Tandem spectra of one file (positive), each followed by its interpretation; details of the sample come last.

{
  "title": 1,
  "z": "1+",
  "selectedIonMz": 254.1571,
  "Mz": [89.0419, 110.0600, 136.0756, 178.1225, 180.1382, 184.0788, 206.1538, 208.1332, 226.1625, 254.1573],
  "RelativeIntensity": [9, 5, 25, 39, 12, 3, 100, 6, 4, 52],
  "label": ["C4H9S+", "C6H8NO+", "C8H10NO+", "C11H16NO+ (loss of C3H8S)", "C11H18NO+ (loss of C3H6S)", "", "C13H20NO+ (loss of CH4S)", "", "C13H24NS+ (loss of CO)", "C14H24NOS+ precursor"]
}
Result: Best ion formula, uncertain: C14H24NOS+. Retention time: 6.6 min.

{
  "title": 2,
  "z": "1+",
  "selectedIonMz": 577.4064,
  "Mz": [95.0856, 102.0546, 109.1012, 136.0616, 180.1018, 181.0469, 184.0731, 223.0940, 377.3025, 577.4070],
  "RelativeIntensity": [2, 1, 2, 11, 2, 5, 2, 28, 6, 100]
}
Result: Low-mass fragments fit 136.0616 C5H6N5+, 109.1012 C8H13+, 95.0856 C7H11+. Commonly read as 136.0616 (protonated adenine), though other structures fit. Tentative formulas, best first: C30H53N6O5+ (score 0.10, explains 97%). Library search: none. Retention time: 6.6 min.

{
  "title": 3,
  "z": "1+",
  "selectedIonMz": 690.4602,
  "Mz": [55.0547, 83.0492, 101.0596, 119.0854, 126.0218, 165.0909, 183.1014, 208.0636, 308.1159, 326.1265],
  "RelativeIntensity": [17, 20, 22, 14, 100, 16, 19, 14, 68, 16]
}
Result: Tentative formulas, best first: C36H68NO9S+ (score 0.78, explains 100%). Assuming C36H68NO9S+: fragments: 326.1265 C12H24NO7S+, 308.1159 C12H22NO6S+, 208.0636 C7H14NO4S+, 183.1014 C10H15O3+, 165.0909 C10H13O2+, 119.0854 C9H11+, 101.0596 C5H9O2+, 83.0492 C5H7O+, 55.0547 C4H7+. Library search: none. Retention time: 6.7 min.

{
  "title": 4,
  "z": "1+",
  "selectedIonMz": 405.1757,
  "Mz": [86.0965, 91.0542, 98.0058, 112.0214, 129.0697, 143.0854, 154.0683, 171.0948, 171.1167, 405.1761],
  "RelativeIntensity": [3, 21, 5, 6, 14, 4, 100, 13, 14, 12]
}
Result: Low-mass fragments fit 171.1167 C13H15+, 129.0697 C10H9+, 91.0542 C7H7+. Commonly read as 91.0542 (benzyl or tropylium), though other structures fit. Formula: undetermined. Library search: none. Retention time: 6.7 min.

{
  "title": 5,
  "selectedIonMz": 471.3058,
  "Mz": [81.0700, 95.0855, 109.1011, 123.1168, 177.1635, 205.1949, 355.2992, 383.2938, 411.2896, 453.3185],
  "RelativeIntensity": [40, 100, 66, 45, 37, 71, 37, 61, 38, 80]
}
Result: Low-mass fragments fit 109.1011 C8H13+, 95.0855 C7H11+, 81.0700 C6H9+. Formula: undetermined. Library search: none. Retention time: 6.8 min.

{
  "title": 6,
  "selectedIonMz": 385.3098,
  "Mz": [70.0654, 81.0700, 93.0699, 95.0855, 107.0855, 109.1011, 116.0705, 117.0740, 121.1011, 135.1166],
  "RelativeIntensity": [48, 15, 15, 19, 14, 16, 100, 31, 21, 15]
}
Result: Low-mass fragments fit 116.0705 C5H10NO2+, 109.1011 C8H13+, 107.0855 C8H11+, 95.0855 C7H11+, 93.0699 C7H9+, 81.0700 C6H9+, 70.0654 C4H8N+. Commonly read as 70.0654 (proline immonium), though other structures fit. Formula: undetermined. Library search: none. Retention time: 6.8 min.

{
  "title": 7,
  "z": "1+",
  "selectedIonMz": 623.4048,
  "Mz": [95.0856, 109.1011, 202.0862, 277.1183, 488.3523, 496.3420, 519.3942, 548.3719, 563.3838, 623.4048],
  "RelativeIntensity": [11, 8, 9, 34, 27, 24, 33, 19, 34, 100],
  "label": ["C7H11+", "C8H13+", "C12H12NO2+", "C14H17N2O4+", "C33H46NO2+", "C31H46NO4+", "C34H51N2O2+", "C35H50NO4+ (loss of C2H5NO2)", "C35H51N2O4+ (loss of C2H4O2)", "C37H55N2O6+ precursor"]
}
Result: C37H55N2O6+; most likely C37H54N2O6 as [M+H]+. No structure assigned. Retention time: 6.9 min.

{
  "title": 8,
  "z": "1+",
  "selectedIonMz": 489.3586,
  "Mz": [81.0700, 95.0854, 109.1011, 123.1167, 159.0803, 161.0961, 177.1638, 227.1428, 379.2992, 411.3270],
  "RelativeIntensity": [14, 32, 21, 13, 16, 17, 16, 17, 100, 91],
  "label": ["C6H9+", "C7H11+", "C8H13+", "", "C11H11O+", "C11H13O+", "C13H21+", "C16H19O+", "C27H39O+", "C28H43O2+ (loss of C2H6O3)"]
}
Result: C30H49O5+; most likely C30H48O5 as [M+H]+. No structure assigned. Retention time: 6.9 min.

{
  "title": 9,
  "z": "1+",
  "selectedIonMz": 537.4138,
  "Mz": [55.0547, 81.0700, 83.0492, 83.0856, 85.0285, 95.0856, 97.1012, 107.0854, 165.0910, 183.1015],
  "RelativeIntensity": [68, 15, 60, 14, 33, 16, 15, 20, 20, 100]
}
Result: Tentative formulas, best first: C32H57O6+ (score 0.81, explains 93%). Top candidate: [M+H]+ of C32H56O6. Assuming C32H57O6+: peaks explained: 183.1015 C10H15O3+, 165.0910 C10H13O2+, 107.0854 C8H11+, 97.1012 C7H13+, 95.0856 C7H11+, 85.0285 C4H5O2+, 83.0856 C6H11+, 83.0492 C5H7O+, 81.0700 C6H9+, 55.0547 C4H7+. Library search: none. Retention time: 7.0 min.

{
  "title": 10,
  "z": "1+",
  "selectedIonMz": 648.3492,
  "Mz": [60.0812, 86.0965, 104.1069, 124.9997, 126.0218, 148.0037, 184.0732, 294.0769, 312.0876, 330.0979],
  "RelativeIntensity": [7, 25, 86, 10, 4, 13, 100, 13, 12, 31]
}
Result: Low-mass fragments fit 104.1069 C5H14NO+, 86.0965 C5H12N+, 60.0812 C3H10N+. Commonly read as 104.1069 (choline), though other structures fit. Formula: undetermined. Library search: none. Retention time: 7.0 min.

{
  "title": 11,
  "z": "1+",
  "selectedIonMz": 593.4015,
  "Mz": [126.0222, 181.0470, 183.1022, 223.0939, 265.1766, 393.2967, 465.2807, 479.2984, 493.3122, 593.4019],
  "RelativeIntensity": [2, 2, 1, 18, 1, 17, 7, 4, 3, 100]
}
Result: Formula: undetermined. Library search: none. Retention time: 7.1 min.

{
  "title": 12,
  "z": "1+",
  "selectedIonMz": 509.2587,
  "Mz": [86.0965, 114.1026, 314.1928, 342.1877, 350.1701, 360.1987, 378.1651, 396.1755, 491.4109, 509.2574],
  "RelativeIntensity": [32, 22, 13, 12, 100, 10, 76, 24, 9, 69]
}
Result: Low-mass fragments fit 114.1026 C5H12N3+, 86.0965 C5H12N+. Commonly read as 86.0965 (leucine or isoleucine immonium), though other structures fit. Formula: undetermined. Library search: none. Retention time: 7.4 min.

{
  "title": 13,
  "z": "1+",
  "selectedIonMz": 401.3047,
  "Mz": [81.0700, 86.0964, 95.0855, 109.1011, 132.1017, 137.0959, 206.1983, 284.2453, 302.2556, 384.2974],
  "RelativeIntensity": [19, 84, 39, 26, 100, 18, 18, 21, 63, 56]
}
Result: Low-mass fragments fit 137.0959 C9H13O+, 132.1017 C6H14NO2+, 109.1011 C8H13+, 95.0855 C7H11+, 86.0964 C5H12N+, 81.0700 C6H9+. Commonly read as 86.0964 (leucine or isoleucine immonium), though other structures fit. Formula: undetermined. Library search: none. Retention time: 7.5 min.

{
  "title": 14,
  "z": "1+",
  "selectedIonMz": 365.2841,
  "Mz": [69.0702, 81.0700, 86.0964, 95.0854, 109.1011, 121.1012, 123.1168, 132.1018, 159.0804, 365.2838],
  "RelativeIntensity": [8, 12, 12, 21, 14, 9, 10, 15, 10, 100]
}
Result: Low-mass fragments fit 132.1018 C6H14NO2+, 109.1011 C8H13+, 95.0854 C7H11+, 86.0964 C5H12N+, 81.0700 C6H9+, 69.0702 C5H9+. Commonly read as 86.0964 (leucine or isoleucine immonium), though other structures fit. Formula: undetermined. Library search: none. Retention time: 7.5 min.

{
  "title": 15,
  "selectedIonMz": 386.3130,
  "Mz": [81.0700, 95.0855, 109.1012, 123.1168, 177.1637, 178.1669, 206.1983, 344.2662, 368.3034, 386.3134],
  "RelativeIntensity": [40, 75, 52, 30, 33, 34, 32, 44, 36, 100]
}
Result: Ion formula C26H41O2+; adduct and structure open. The selected precursor is its M+1 isotope peak. Retention time: 7.8 min.

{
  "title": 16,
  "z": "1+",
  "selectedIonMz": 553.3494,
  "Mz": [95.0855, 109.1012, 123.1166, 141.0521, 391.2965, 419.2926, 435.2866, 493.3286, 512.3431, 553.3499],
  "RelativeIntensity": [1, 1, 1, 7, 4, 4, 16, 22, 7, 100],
  "label": ["C7H11+", "C8H13+", "", "C5H10NaO3+", "C26H40NaO+", "C27H40NaO2+", "C27H40NaO3+", "C30H46NaO4+ (loss of C2H4O2)", "", "C32H50NaO6+ precursor"]
}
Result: Best ion formula, uncertain: C32H50NaO6+. Retention time: 7.8 min.
Possible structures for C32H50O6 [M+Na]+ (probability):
CC(=O)OC1CC2C(C)(C(=O)O)C(O)CCC23CC32CCC3(C)C(C(C)CC=CC(C)(C)O)CCC3(C)C12, p=0.13
none of these, p=0.87

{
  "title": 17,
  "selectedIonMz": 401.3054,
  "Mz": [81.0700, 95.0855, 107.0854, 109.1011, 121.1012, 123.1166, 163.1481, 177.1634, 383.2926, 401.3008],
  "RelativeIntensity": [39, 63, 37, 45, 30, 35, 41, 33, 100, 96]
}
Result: Low-mass fragments fit 163.1481 C12H19+, 109.1011 C8H13+, 107.0854 C8H11+, 95.0855 C7H11+, 81.0700 C6H9+. Formula: undetermined. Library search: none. Retention time: 7.9 min.

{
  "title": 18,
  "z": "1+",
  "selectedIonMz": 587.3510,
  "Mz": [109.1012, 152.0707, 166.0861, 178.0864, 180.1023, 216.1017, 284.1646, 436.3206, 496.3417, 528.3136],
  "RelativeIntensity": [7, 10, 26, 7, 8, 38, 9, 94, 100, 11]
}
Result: Tentative formulas, best first: C33H51N2O5S+ (score 0.59, explains 100%). Assuming C33H51N2O5S+: peaks explained: 528.3136 C31H46NO4S+, 496.3417 C31H46NO4+, 436.3206 C29H42NO2+, 284.1646 C18H22NO2+, 216.1017 C13H14NO2+, 180.1023 C10H14NO2+, 178.0864 C10H12NO2+, 166.0861 C9H12NO2+, 152.0707 C8H10NO2+, 109.1012 C8H13+. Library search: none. Retention time: 7.9 min.

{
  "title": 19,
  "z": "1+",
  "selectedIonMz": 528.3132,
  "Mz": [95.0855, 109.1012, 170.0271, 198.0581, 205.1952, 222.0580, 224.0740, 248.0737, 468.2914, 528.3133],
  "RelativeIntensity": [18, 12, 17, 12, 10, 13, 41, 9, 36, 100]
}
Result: Losses from the precursor: C2H4O2 to 468.2914. Tentative formulas, best first: C31H46NO4S+ (score 0.62, explains 96%). Top candidate: [M+H]+ of C31H45NO4S. Assuming C31H46NO4S+: fragment formulas: 468.2914 C29H42NO2S+, 248.0737 C13H14NO2S+, 224.0740 C11H14NO2S+, 222.0580 C11H12NO2S+, 205.1952 C15H25+, 198.0581 C9H12NO2S+, 170.0271 C7H8NO2S+, 109.1012 C8H13+, 95.0855 C7H11+. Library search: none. Retention time: 7.9 min.

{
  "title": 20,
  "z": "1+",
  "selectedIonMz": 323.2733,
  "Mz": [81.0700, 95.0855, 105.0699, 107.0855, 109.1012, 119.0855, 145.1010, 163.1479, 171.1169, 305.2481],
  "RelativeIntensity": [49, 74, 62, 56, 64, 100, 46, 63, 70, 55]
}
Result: Tentative formulas, best first: C24H35+ (score 0.85, explains 95%). Assuming C24H35+: assigned ions: 171.1169 C13H15+, 163.1479 C12H19+, 145.1010 C11H13+, 119.0855 C9H11+, 109.1012 C8H13+, 107.0855 C8H11+, 105.0699 C8H9+, 95.0855 C7H11+, 81.0700 C6H9+. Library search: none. Retention time: 8.0 min.

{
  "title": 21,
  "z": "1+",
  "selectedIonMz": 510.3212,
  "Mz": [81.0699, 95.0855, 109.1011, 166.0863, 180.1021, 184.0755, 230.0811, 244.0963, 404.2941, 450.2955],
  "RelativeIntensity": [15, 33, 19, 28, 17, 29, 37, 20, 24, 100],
  "label": ["C6H9+", "C7H11+", "C8H13+", "C9H12NO2+", "C10H14NO2+", "C12H10NO+", "C13H12NO3+", "C14H14NO3+", "C28H38NO+", ""]
}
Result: Best ion formula, uncertain: C31H44NO5+. Possibly formed in the source. Retention time: 8.0 min.

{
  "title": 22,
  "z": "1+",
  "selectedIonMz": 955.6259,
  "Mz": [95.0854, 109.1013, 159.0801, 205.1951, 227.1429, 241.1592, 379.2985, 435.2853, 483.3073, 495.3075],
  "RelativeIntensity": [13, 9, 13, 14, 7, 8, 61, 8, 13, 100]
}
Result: Low-mass fragments fit 109.1013 C8H13+, 95.0854 C7H11+. Formula: undetermined. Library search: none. Retention time: 8.0 min.

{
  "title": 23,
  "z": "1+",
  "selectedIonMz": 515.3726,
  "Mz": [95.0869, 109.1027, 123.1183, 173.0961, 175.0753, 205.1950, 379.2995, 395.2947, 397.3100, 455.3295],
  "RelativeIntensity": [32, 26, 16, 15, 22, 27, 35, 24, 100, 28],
  "label": ["", "", "", "C12H13O+", "C11H11O2+", "C15H25+", "C27H39O+", "C27H39O2+", "C27H41O2+", ""]
}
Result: C32H51O5+; most likely C32H50O5 as [M+H]+. No structure assigned. Retention time: 8.2 min.

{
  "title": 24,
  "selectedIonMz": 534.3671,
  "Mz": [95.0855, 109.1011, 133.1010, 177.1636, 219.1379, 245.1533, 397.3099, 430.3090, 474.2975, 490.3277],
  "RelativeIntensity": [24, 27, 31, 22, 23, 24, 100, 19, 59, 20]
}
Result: Low-mass fragments fit 109.1011 C8H13+, 95.0855 C7H11+. Formula: undetermined. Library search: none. Retention time: 8.3 min.

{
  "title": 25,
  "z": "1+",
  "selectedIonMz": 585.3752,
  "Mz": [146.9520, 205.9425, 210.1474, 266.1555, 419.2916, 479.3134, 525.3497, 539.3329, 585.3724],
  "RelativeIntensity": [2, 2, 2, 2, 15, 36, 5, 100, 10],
  "label": ["", "", "", "", "C27H40NaO2+", "C29H44NaO4+", "", "C31H48NaO6+ (loss of C2H6O)", "C33H54NaO7+ precursor"]
}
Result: Best ion formula, uncertain: C33H54NaO7+. Retention time: 8.4 min.

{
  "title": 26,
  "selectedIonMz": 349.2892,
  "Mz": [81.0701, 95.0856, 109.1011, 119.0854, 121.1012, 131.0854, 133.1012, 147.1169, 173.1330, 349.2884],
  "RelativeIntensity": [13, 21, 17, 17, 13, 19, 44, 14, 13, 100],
  "label": ["C6H9+", "C7H11+", "C8H13+", "C9H11+", "", "C10H11+", "", "C11H15+", "C13H17+", "C26H37+ precursor"]
}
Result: Best ion formula, uncertain: C26H37+. This ion alone may not settle the call. Retention time: 8.5 min.

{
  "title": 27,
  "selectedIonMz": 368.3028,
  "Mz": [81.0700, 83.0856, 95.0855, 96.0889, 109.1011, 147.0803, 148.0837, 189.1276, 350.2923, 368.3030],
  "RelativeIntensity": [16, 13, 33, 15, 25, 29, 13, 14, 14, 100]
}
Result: Losses from the precursor: H2O to 350.2923. Low-mass fragments fit 109.1011 C8H13+, 95.0855 C7H11+, 83.0856 C6H11+, 81.0700 C6H9+. Formula: undetermined. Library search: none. Retention time: 8.5 min.

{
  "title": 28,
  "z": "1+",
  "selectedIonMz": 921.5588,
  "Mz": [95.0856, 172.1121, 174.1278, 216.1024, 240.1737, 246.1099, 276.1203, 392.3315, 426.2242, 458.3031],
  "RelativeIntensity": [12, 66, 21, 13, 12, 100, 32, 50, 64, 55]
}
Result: Low-mass fragments fit 174.1278 C12H16N+, 172.1121 C12H14N+, 95.0856 C7H11+. Formula: undetermined. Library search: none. Retention time: 8.8 min.

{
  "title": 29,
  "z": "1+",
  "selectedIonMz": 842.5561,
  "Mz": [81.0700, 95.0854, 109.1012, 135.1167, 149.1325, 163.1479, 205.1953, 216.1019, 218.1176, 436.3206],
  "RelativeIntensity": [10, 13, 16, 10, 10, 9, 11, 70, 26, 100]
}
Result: Low-mass fragments fit 163.1479 C12H19+, 149.1325 C11H17+, 109.1012 C8H13+, 95.0854 C7H11+, 81.0700 C6H9+. Formula: undetermined. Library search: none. Retention time: 8.9 min.

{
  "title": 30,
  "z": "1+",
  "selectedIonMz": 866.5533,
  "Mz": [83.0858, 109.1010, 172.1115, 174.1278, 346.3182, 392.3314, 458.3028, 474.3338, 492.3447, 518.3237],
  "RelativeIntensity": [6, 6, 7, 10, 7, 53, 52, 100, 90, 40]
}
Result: Low-mass fragments fit 174.1278 C12H16N+, 172.1115 C12H14N+, 109.1010 C8H13+, 83.0858 C6H11+. Formula: undetermined. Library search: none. Retention time: 9.0 min.

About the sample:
Source given for the study: environmental samples
Instrument: Q Exactive
Study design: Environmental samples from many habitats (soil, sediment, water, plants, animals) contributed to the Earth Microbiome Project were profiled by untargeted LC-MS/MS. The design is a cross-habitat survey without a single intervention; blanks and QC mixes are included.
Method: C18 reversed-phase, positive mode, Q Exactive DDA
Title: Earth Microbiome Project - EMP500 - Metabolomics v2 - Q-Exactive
